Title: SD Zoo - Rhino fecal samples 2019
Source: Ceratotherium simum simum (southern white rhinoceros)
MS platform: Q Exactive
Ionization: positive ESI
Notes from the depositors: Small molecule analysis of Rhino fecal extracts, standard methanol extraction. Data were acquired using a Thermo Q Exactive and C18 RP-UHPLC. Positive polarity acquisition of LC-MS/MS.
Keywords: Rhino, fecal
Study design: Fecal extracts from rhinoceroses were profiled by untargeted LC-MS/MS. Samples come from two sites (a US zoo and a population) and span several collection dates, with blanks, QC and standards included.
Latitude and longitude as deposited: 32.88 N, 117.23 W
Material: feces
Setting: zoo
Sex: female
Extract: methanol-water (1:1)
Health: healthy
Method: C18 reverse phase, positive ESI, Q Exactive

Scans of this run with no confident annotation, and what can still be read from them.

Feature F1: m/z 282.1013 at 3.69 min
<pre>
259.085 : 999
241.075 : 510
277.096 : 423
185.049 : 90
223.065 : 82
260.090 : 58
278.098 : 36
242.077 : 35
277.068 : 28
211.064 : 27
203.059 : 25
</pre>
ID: Likely metal adduct ion.

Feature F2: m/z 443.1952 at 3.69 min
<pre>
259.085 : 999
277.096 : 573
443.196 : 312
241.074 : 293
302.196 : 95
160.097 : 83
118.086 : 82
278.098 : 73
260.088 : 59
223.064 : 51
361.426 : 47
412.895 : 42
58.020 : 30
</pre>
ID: Fragments with one fitting formula: 160.097 C7H14NO3+, 118.086 C5H12NO2+.

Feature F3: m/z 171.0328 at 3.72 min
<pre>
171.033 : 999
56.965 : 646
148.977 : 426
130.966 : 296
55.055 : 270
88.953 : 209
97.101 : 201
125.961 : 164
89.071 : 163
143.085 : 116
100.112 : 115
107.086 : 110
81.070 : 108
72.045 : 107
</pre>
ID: No annotation.

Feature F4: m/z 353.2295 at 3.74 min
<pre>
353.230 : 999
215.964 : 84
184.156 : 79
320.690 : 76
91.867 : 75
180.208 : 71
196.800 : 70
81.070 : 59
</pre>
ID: Best ion formula, uncertain: C18H34NaO5+. A better scan would help confirm this.

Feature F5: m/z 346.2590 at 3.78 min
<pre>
60.045 : 999 = C2H6NO+
346.259 : 138 = precursor
160.133 : 122 = C8H18NO2+
305.087 : 91
99.080 : 79 = C6H11O+
91.866 : 71
76.993 : 54
</pre>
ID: Best ion formula, uncertain: C18H36NO5+. A better scan would help confirm this.

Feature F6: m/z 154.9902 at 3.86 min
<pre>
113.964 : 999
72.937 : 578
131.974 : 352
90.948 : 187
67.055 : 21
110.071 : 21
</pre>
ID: Likely inorganic or metal-containing ion.

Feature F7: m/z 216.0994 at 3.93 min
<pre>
157.026 : 999 = C8H6NaO2+
216.099 : 193 = precursor
194.814 : 77
120.953 : 71
65.077 : 60
94.038 : 60
</pre>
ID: Ion C11H15NNaO2+, likely [M+Na]+ of C11H15NO2; structure open.

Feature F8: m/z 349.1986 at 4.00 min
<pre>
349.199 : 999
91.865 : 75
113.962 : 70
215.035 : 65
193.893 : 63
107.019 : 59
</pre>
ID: Best ion formula, uncertain: C18H30NaO5+. This ion alone may not settle the call.

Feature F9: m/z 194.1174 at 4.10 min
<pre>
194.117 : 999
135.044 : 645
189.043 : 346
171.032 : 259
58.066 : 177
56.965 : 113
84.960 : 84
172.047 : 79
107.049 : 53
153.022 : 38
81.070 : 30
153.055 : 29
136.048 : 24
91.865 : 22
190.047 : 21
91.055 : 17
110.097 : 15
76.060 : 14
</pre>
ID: The ion is C11H16NO2+.

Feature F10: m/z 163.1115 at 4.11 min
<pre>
163.111 : 999 = precursor
113.964 : 320
79.054 : 273 = C6H7+
145.101 : 263 = C11H13+
105.033 : 244 = C7H5O+
135.117 : 218 = C10H15+
93.070 : 216 = C7H9+
107.086 : 135 = C8H11+
139.982 : 127
72.937 : 113
67.055 : 104 = C5H7+
97.065 : 91 = C6H9O+
91.054 : 89 = C7H7+
117.070 : 85 = C9H9+
119.085 : 83 = C9H11+
140.030 : 83
121.102 : 82 = C9H13+
81.070 : 80 = C6H9+
107.049 : 76 = C7H7O+
131.049 : 73
135.081 : 61 = C9H11O+
91.866 : 60
</pre>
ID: The ion is C11H15O+.

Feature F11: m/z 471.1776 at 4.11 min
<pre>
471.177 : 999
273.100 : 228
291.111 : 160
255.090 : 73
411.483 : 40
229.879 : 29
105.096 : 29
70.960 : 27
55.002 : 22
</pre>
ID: The ion is C27H28NaO6+. This ion alone may not settle the call.

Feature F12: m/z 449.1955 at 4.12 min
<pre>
133.065 : 999 = C9H9O+
145.065 : 253 = C10H9O+
171.080 : 235 = C12H11O+
107.049 : 163 = C7H7O+
136.062 : 86
275.106 : 78 = C19H15O2+
337.141 : 72
319.132 : 63
105.070 : 52 = C8H9+
265.123 : 52 = C18H17O2+
409.484 : 42
73.028 : 33
</pre>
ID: Ion C27H29O6+, likely [M+H]+ of C27H28O6; structure open.

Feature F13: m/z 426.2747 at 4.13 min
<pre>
426.275 : 999 = precursor
301.191 : 882 = C18H25N2O2+
122.096 : 189 = C8H12N+
302.195 : 119
83.086 : 91 = C6H11+
126.091 : 73 = C7H12NO+
300.185 : 62
272.153 : 53
134.096 : 39 = C9H12N+
150.091 : 36 = C9H12NO+
91.866 : 34
180.102 : 34
55.055 : 33
136.111 : 31
193.877 : 31
303.168 : 30
250.021 : 30
177.908 : 27
70.034 : 26
</pre>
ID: Best ion formula, uncertain: C25H36N3O3+.

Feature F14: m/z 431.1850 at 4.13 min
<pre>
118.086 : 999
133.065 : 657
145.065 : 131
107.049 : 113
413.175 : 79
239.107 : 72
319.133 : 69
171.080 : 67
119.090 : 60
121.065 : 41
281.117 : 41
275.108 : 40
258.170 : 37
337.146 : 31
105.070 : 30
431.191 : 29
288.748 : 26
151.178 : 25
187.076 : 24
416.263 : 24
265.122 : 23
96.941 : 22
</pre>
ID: The ion is C27H27O5+. A better scan would help confirm this. Some main peaks are unassigned, so the spectrum may be mixed.

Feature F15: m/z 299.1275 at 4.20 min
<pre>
239.070 : 999 = C15H11O3+
133.065 : 902 = C9H9O+
107.049 : 756 = C7H7O+ from *Cc1cccc(O)c1
281.080 : 271
253.086 : 137 = C16H13O3+
281.111 : 116
263.106 : 97 = C18H15O2+
235.113 : 95
145.065 : 78 = C10H9O+
248.830 : 70
144.094 : 69
83.065 : 68
80.919 : 64
</pre>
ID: Likely Enterolactone, O=C1OCC(Cc2cccc(O)c2)C1Cc1cccc(O)c1 (C18H18O4, [M+H]+). Likely class: Furanoid lignans.
Chance of each structure for C18H18O4 [M+H]+: Enterolactone, O=C1OCC(Cc2cccc(O)c2)C1Cc1cccc(O)c1, p=0.83; something else, p=0.17
